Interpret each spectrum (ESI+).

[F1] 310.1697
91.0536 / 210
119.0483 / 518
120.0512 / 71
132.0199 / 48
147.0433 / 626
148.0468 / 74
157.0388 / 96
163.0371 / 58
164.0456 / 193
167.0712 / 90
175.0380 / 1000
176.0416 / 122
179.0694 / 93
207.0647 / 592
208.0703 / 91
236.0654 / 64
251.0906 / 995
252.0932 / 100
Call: The ion is C16H24NO5+. Likely class: Cinnamic acids and derivatives. Confidence 1.00. tR 191 s.
Peaks:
91.0536 = C7H7+
119.0483 = C8H7O+ loss of C8H17NO4
147.0433 = C9H7O2+ loss of C7H17NO3
163.0371 = C9H7O3+ loss of C7H17NO2
167.0712 = C9H11O3+ loss of C7H13NO2
179.0694 = C10H11O3+ loss of C6H13NO2
207.0647 = C11H11O4+ loss of C5H13NO
251.0906 = C13H15O5+ loss of C3H9N

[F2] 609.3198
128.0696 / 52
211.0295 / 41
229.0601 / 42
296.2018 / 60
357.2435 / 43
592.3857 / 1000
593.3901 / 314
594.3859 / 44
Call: Tentative composition C26H46N6NaO9+. Another ion of the same compound would help confirm this. Much of the strong signal is not assigned to this ion. tR 211 s.

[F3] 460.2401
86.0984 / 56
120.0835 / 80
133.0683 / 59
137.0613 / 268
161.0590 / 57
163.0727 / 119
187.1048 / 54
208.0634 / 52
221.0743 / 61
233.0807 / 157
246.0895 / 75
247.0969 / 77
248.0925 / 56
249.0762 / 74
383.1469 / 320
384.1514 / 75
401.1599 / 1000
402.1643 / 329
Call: Tentative composition C24H34N3O6+. Another ion of the same compound would help confirm this. tR 221 s.

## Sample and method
Species: Homo sapiens
Instrument: maXis
This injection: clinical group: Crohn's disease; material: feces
Dataset: IBD 200 Human Fecal and Serum Samples 020520
Repository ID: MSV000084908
